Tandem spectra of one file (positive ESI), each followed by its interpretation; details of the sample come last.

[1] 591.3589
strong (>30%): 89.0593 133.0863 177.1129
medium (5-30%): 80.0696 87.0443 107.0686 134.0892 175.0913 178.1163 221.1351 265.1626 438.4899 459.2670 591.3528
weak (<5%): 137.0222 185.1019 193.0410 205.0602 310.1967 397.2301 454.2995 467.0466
Likely HO-PEG13-OH, OCCOCCOCCOCCOCCOCCOCCOCCOCCOCCOCCOCCOCCO (C26H54O14, [M+H]+). A better scan would help confirm this. Confidence 0.77. RT 91 s.
Assigned peaks: 87.0443 C4H7O2+ | 89.0593 C4H9O2+ from *CCOCCO | 133.0863 C6H13O3+ from *CCOCCOCCO | 137.0222 C7H5O3+ | 265.1626 C12H25O6+ from *CCOCCOCCOCCOCCOCCO | 591.3528 C26H55O14+ precursor
Candidates for C26H54O14 [M+H]+, with the chance of each: HO-PEG13-OH, OCCOCCOCCOCCOCCOCCOCCOCCOCCOCCOCCOCCOCCO 77% | not listed 23%

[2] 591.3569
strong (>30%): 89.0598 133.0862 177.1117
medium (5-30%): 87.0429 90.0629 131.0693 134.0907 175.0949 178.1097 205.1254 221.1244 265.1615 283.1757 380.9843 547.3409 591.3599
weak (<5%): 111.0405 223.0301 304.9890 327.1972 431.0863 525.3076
Likely HO-PEG13-OH, OCCOCCOCCOCCOCCOCCOCCOCCOCCOCCOCCOCCOCCO (C26H54O14, [M+H]+). A better scan would help confirm this. Confidence 0.78. RT 92 s.
Assigned peaks: 87.0429 C4H7O2+ | 89.0598 C4H9O2+ from *CCOCCO | 131.0693 C6H11O3+ | 133.0862 C6H13O3+ from *CCOCCOCCO | 175.0949 C8H15O4+ | 177.1117 C8H17O4+ from *CCOCCOCCOCCO | 591.3599 C26H55O14+ precursor
Candidates for C26H54O14 [M+H]+, with the chance of each: HO-PEG13-OH, OCCOCCOCCOCCOCCOCCOCCOCCOCCOCCOCCOCCOCCO 78% | not listed 22%

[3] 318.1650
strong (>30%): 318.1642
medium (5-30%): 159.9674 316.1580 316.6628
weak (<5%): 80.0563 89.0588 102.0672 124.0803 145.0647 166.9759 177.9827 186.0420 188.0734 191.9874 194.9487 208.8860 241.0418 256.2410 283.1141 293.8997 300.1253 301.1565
By mass alone: 89.0588 C4H9O2+. Commonly read as 89.0588 (polyethylene glycol unit), though other structures fit. RT 95 s.

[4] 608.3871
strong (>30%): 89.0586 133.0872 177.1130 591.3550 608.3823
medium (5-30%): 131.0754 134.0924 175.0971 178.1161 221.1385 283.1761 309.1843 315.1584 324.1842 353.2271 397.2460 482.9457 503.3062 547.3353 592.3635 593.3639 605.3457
Best ion formula, uncertain: C26H58NO14+. A better scan would help confirm this. Confidence 0.76. RT 101 s.
Assigned peaks: 89.0586 C4H9O2+ | 283.1761 C15H25NO4+• | 309.1843 C21H25O2+ | 315.1584 C19H23O4+ | 591.3550 C26H55O14+ loss of NH3 | 608.3823 C26H58NO14+ precursor

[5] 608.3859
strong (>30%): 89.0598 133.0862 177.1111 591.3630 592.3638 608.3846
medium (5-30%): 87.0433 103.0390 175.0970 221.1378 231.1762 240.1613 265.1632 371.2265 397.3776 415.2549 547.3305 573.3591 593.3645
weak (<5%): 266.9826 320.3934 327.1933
The ion is C26H58NO14+. Likely class: Organooxygen compounds. Confidence 1.00. RT 102 s.
Assigned peaks: 87.0433 C4H7O2+ | 89.0598 C4H9O2+ | 103.0390 C4H7O3+ | 133.0862 C6H13O3+ | 177.1111 C8H17O4+ | 221.1378 C10H21O5+ | 265.1632 C12H25O6+ | 266.9826 C3H7O14+ | 327.1933 C21H27O3+ | 371.2265 C16H35O9+ | 547.3305 C24H51O13+ loss of C2H7NO | 608.3846 C26H58NO14+ precursor

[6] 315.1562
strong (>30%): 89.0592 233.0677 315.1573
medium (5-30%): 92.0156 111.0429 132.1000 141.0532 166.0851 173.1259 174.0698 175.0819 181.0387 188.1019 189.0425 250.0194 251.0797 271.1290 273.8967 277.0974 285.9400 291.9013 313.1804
By mass alone: 89.0592 C4H9O2+. Commonly read as 89.0592 (polyethylene glycol unit), though other structures fit. RT 102 s.

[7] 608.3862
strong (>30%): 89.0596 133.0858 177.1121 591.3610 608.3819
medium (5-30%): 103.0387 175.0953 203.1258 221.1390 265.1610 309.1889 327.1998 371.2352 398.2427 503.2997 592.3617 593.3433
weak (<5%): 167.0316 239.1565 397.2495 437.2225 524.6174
Likely HO-PEG13-OH, OCCOCCOCCOCCOCCOCCOCCOCCOCCOCCOCCOCCOCCO (C26H54O14, [M+NH4]+). A better scan would help confirm this. Confidence 0.89. RT 102 s.
Assigned peaks: 89.0596 C4H9O2+ from *CCOCCO | 103.0387 C4H7O3+ | 133.0858 C6H13O3+ from *CCOCCOCCO | 175.0953 C8H15O4+ | 177.1121 C8H17O4+ from *CCOCCOCCOCCO | 309.1889 C14H29O7+ from *CCOCCOCCOCCOCCOCCOCCO | 327.1998 C14H31O8+ from *OCCOCCOCCOCCOCCOCCOCCO | 608.3819 C26H58NO14+ precursor
Candidates for C26H54O14 [M+NH4]+, with the chance of each: HO-PEG13-OH, OCCOCCOCCOCCOCCOCCOCCOCCOCCOCCOCCOCCOCCO 89% | not listed 11%

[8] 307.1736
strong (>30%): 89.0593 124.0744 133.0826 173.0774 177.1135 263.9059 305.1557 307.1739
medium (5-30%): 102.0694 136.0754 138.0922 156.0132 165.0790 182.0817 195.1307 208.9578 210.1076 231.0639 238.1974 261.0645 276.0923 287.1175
By mass alone: 136.0754 C8H10NO+, 89.0593 C4H9O2+. Commonly read as 136.0754 (tyrosine immonium), 89.0593 (polyethylene glycol unit), though other structures fit. RT 103 s.

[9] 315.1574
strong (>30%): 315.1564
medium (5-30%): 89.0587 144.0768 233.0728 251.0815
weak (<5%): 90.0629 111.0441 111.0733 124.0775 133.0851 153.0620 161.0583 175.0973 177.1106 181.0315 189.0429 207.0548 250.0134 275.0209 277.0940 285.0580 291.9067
By mass alone: 111.0441 C6H7O2+, 89.0587 C4H9O2+. Commonly read as 89.0587 (polyethylene glycol unit), though other structures fit. RT 103 s.

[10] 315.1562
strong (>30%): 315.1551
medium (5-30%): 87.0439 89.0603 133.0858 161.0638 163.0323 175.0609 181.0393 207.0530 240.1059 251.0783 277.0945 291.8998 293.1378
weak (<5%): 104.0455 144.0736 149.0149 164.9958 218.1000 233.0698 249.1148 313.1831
By mass alone: 133.0858 C6H13O3+, 87.0439 C4H7O2+. Commonly read as 133.0858 (polyethylene glycol unit), though other structures fit. RT 105 s.

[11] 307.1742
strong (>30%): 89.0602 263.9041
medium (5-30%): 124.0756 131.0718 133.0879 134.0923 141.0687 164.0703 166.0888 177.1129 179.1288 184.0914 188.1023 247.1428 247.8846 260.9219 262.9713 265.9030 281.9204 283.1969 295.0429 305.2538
By mass alone: 124.0756 C7H10NO+. RT 105 s.

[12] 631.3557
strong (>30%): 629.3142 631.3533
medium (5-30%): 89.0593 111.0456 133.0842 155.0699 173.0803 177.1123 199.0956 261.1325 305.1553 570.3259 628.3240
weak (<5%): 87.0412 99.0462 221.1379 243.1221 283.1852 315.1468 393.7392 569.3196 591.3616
By mass alone: 155.0699 C8H11O3+, 89.0593 C4H9O2+. Commonly read as 89.0593 (polyethylene glycol unit), though other structures fit. RT 107 s.

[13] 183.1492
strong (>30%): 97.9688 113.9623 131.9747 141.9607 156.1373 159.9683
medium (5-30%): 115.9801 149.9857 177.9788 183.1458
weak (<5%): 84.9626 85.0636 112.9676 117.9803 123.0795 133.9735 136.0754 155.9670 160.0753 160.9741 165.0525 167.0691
Likely formula C10H18N2O ([M+H]+, ion C10H19N2O+). Much of the strong signal is not assigned to this ion. RT 108 s.

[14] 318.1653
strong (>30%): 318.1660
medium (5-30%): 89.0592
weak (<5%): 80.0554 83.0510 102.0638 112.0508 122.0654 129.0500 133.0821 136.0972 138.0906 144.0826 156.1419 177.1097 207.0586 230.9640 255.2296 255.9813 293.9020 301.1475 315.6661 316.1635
By mass alone: 138.0906 C8H12NO+, 89.0592 C4H9O2+. Commonly read as 89.0592 (polyethylene glycol unit), though other structures fit. RT 108 s.

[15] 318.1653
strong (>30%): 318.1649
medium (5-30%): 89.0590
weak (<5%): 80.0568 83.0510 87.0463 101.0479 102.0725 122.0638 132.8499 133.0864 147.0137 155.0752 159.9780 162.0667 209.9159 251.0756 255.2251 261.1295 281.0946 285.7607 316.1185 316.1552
By mass alone: 89.0590 C4H9O2+. Commonly read as 89.0590 (polyethylene glycol unit), though other structures fit. RT 109 s.

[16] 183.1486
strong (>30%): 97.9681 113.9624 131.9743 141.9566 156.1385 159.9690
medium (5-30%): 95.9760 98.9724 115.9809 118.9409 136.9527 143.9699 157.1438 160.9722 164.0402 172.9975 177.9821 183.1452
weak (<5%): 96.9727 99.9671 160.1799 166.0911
Reads as inorganic or metal-containing ion. A better scan would help confirm this. Confidence 0.78. RT 109 s.

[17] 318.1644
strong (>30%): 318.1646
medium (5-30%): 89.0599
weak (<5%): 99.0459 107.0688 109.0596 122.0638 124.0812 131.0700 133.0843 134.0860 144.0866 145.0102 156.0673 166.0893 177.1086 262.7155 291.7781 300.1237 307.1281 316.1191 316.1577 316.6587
By mass alone: 131.0700 C6H11O3+, 89.0599 C4H9O2+. Commonly read as 89.0599 (polyethylene glycol unit), though other structures fit. RT 110 s.

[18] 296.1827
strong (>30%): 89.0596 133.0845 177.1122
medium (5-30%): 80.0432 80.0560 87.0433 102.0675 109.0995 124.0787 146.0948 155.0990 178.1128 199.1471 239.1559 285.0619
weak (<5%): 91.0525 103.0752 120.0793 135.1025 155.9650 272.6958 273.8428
By mass alone: 89.0596 C4H9O2+, 87.0433 C4H7O2+. Commonly read as 89.0596 (polyethylene glycol unit), though other structures fit. RT 110 s.

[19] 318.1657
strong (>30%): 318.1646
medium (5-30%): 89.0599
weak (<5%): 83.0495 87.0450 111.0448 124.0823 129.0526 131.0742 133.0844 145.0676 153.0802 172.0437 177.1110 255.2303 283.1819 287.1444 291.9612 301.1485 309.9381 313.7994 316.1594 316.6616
By mass alone: 89.0599 C4H9O2+, 83.0495 C5H7O+. Commonly read as 89.0599 (polyethylene glycol unit), though other structures fit. RT 112 s.

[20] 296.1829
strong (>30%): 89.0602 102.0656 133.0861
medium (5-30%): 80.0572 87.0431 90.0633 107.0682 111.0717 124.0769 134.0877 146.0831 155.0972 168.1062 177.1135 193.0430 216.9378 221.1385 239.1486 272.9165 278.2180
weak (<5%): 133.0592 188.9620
By mass alone: 133.0861 C6H13O3+, 102.0656 C3H8N3O+, 87.0431 C4H7O2+. Commonly read as 133.0861 (polyethylene glycol unit), though other structures fit. RT 113 s.

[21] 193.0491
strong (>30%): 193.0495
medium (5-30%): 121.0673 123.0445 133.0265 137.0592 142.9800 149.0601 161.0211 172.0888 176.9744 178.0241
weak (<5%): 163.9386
The ion is C10H9O4+. RT 114 s.

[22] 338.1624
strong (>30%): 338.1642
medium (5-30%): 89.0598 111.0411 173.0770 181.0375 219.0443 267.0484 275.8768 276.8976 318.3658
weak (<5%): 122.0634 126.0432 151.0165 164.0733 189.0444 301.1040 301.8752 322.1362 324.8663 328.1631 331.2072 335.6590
By mass alone: 89.0598 C4H9O2+. Commonly read as 89.0598 (polyethylene glycol unit), though other structures fit. RT 114 s.

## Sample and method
Organism or sample type: Homo sapiens
Instrument: maXis
Study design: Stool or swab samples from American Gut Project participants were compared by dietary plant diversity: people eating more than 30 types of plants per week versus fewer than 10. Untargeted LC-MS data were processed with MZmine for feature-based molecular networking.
This injection: method: maXis QTOF LC-MS; treatment: diet with fewer than 10 types of plants
Project: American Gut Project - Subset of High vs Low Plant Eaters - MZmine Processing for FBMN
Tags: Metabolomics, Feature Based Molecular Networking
